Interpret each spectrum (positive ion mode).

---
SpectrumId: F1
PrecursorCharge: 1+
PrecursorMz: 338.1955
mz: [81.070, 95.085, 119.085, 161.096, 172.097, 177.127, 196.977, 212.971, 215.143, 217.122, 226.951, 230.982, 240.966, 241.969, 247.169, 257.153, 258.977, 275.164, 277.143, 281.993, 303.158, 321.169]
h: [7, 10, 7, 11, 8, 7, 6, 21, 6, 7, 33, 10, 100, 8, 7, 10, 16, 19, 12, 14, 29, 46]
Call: Likely formula C18H24O5 ([M+NH4]+, ion C18H28NO5+). Retention 4.4 min.

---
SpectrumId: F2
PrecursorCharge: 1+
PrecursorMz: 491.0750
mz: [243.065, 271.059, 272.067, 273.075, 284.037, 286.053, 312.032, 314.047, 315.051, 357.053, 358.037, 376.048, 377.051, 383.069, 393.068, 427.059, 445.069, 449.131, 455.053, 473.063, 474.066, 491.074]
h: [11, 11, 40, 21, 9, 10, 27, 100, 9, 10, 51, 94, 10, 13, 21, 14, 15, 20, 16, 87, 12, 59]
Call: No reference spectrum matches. Ranked ion formulas (unconfirmed): C21H19N2O10S+ 0.12. Losses from the precursor: CH2O2 to 445.069, CH2O2 + H2O to 427.059. Retention 4.4 min.

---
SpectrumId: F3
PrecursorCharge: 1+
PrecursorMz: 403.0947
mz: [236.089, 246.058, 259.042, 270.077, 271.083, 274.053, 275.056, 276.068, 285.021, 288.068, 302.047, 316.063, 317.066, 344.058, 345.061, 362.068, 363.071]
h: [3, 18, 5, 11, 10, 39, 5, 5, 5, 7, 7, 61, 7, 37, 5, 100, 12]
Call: Probably not a sample metabolite as such: iron adduct ion, FeC18H23N2O5+. Confidence 0.60. Retention 4.4 min.

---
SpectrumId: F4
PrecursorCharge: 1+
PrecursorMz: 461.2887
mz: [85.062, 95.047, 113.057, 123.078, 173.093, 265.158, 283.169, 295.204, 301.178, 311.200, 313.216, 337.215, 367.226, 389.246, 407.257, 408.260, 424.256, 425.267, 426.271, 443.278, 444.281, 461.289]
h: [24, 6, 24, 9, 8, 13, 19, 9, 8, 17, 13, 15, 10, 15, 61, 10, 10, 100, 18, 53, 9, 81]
ion: [null, null, null, null, null, null, "C19H23O2+ loss of C8H18O4", "C21H27O+ loss of C6H14O5", "C19H25O3+ loss of C8H16O3", "C21H27O2+ loss of C6H14O4", "C21H29O2+ loss of C6H12O4", null, "C24H31O3+ loss of C3H10O3", "C27H33O2+ loss of H8O4", "C27H35O3+ loss of 3 H2O", null, null, "C27H37O4+ loss of 2 H2O", null, "C27H39O5+ loss of H2O", null, "C27H41O6+ (precursor)"]
Call: Likely formula C27H40O6 ([M+H]+, ion C27H41O6+). Confidence 0.79. Retention 4.4 min.

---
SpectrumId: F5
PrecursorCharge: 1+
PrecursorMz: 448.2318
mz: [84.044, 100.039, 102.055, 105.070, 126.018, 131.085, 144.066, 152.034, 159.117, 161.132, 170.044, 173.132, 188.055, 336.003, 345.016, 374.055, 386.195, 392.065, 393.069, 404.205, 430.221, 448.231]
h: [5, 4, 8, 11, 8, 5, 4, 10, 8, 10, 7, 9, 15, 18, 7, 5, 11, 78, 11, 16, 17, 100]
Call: Best ion formula, uncertain: C24H34NO7+. Retention 4.4 min.

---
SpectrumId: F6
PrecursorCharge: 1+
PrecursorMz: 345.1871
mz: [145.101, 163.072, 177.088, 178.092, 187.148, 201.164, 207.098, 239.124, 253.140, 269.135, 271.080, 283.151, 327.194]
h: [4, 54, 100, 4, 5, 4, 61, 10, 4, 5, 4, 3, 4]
ion: [null, "C6H7N6+ loss of C7H18O5", "C7H9N6+ loss of C6H16O5", null, null, null, null, "C9H15N6O2+ loss of C4H10O3", null, "C10H17N6O3+ loss of C3H8O2", null, null, null]
Call: Best ion formula, uncertain: C13H25N6O5+. This ion alone may not settle the call. Confidence 0.88. Retention 4.4 min.

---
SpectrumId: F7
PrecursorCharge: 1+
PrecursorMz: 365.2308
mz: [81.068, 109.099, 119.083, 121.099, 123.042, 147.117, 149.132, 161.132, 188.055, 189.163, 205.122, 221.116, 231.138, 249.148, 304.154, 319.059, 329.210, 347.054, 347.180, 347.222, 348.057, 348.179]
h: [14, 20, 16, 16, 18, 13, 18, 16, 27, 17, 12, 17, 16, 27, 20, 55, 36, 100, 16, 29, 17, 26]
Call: Best ion formula, uncertain: C21H33O5+. A better scan would help confirm this. Retention 4.4 min.

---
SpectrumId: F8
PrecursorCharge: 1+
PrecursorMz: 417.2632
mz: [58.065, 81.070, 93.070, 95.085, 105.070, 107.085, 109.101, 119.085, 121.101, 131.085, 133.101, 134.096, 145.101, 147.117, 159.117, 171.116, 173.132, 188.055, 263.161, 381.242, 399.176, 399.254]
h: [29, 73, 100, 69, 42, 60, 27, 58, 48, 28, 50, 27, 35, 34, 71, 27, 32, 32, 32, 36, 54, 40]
ion: [null, "C6H9+", "C7H9+", "C7H11+", "C8H9+", "C8H11+", "C8H13+", "C9H11+", null, "C10H11+", "C10H13+", null, "C11H13+", "C11H15+", "C12H15+", "C13H15+", "C13H17+", null, null, "C25H33O3+ loss of 2 H2O", null, null]
Call: Likely formula C25H36O5 ([M+H]+, ion C25H37O5+). Confidence 0.76. Retention 4.4 min.

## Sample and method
Source: Alternaria
MS platform: Q Exactive
Sample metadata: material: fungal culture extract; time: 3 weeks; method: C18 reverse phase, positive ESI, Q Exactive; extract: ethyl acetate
Project: Chemical and Genetic Fungal Diversity
